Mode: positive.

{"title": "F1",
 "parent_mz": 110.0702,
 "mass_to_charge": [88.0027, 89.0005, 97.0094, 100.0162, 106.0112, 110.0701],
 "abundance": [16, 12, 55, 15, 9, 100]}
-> Best ion formula, uncertain: C5H8N3+. This scan alone may not settle the call. Retention 14.6 min.

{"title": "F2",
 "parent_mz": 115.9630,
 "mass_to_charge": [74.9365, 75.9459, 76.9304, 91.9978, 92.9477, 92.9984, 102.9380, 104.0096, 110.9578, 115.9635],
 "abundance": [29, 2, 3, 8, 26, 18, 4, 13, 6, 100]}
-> Reads as inorganic or metal-containing ion. Confidence 0.80. Retention 14.7 min.

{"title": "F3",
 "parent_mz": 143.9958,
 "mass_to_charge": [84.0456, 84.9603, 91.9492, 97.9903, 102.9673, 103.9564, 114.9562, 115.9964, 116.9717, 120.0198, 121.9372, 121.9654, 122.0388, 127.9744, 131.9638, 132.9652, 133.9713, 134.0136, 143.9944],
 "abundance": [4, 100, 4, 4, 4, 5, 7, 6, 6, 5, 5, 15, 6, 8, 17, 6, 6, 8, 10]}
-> Reads as inorganic or metal-containing ion. Confidence 0.80. Retention 14.8 min.

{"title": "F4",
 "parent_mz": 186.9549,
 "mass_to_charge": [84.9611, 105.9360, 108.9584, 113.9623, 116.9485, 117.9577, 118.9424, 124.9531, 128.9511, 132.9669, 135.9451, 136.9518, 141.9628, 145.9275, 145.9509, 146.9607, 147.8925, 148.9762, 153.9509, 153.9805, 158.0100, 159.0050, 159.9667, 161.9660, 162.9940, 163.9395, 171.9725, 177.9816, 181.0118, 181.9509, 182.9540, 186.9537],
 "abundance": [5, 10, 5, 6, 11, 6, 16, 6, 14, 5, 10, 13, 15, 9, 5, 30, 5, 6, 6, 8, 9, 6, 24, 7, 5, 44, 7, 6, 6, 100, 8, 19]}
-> Reads as inorganic or metal-containing ion. Confidence 0.80. Retention 14.8 min.

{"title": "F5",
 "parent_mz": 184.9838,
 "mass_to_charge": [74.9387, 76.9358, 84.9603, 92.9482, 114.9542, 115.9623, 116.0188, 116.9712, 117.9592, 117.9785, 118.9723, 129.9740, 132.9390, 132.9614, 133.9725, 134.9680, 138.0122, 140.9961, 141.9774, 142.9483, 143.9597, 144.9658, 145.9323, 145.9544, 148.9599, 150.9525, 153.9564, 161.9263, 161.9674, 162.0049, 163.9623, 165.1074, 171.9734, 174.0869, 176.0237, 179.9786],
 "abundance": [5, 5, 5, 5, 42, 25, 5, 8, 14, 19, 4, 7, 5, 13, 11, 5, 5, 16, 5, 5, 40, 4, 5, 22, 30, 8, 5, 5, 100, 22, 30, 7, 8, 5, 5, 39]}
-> Reads as inorganic or metal-containing ion. This scan alone may not settle the call. Confidence 0.77. Retention 14.7 min.

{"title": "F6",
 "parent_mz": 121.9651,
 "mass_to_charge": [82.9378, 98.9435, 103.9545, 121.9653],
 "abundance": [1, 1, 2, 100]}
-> Reads as inorganic or metal-containing ion. Confidence 0.80. Retention 14.6 min.

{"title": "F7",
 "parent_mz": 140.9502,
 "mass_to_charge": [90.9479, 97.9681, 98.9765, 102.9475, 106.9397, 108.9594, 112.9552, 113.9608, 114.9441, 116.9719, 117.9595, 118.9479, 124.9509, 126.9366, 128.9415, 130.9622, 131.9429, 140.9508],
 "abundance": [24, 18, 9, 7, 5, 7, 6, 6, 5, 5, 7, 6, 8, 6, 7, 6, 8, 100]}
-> Reads as inorganic or metal-containing ion. This scan alone may not settle the call. Confidence 0.78. Retention 14.7 min.

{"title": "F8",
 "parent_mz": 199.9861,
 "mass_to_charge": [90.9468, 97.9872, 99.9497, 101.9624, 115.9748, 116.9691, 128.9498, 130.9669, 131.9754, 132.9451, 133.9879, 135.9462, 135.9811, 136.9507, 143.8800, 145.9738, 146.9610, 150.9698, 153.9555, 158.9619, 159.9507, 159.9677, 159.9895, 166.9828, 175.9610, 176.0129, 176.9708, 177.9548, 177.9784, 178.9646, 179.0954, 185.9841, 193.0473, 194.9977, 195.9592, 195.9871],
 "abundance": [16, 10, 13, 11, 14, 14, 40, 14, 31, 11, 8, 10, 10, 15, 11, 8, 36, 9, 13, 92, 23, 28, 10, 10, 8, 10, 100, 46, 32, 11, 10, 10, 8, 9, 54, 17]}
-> Reads as inorganic or metal-containing ion. This scan alone may not settle the call. Confidence 0.78. Retention 14.8 min.

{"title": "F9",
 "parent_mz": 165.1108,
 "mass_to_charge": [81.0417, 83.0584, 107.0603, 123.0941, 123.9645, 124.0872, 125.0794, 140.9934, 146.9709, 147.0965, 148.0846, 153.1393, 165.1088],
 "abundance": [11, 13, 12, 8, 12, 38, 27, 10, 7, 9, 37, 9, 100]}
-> Best ion formula, uncertain: C6H14N4Na+. This scan alone may not settle the call. Confidence 0.69. Retention 14.6 min.
Peak formulas, by exact mass: 81.0417 C2H6N2Na+ loss of C4H8N2 | 83.0584 C2H8N2Na+ loss of C4H6N2 | 124.0872 C6H10N3+ loss of H4NNa | 148.0846 C6H11N3Na+ loss of NH3 | 165.1088 precursor

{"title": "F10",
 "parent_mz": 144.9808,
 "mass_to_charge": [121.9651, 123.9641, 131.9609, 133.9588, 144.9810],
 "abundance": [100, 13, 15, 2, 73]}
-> Reads as inorganic or metal-containing ion. This scan alone may not settle the call. Confidence 0.78. Retention 14.6 min.

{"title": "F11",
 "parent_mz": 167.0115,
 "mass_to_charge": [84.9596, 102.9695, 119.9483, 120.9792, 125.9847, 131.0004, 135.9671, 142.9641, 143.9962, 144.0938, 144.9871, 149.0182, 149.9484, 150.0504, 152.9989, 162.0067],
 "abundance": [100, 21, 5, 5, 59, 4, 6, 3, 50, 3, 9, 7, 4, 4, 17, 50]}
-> Reads as inorganic or metal-containing ion. Confidence 0.80. Retention 14.7 min.

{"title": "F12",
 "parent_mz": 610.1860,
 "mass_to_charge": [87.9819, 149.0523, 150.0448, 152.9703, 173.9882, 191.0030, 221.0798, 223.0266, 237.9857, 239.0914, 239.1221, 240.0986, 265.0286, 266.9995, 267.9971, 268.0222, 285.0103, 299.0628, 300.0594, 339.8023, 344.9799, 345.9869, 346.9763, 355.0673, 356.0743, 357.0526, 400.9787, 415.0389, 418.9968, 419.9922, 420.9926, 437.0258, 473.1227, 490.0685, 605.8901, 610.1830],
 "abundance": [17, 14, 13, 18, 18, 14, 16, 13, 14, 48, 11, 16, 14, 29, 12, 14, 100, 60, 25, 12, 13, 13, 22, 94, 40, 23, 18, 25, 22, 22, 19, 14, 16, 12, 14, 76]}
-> Reads as siloxane background ion. This scan alone may not settle the call. Confidence 0.93. Retention 14.3 min.

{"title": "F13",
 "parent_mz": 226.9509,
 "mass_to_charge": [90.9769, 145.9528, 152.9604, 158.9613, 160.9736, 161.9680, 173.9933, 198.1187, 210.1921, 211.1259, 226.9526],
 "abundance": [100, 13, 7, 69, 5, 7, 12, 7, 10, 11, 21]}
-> Reads as inorganic or metal-containing ion. Confidence 0.80. Retention 14.4 min.

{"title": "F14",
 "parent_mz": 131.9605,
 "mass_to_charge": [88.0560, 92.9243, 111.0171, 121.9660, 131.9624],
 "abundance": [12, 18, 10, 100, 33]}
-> Reads as inorganic or metal-containing ion. This scan alone may not settle the call. Confidence 0.75. Retention 14.4 min.

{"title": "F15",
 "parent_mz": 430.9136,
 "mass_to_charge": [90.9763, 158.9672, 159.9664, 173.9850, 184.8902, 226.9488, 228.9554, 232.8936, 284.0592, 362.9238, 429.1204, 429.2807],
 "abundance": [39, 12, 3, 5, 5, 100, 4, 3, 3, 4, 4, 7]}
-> Reads as inorganic or metal-containing ion. Confidence 0.80. Retention 14.6 min.

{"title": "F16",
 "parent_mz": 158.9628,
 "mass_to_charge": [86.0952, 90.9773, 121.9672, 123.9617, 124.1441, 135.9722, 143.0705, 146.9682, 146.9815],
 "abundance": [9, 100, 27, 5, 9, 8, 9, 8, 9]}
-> Reads as inorganic or metal-containing ion. This scan alone may not settle the call. Confidence 0.78. Retention 14.5 min.

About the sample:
Organism or sample type: Citrus sinensis
Acquired on: maXis 4G
Extract: ethanol (100%)
Material: leaf
Data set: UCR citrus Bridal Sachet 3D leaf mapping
Tags: citrus, orange, HLB, greening, leaf
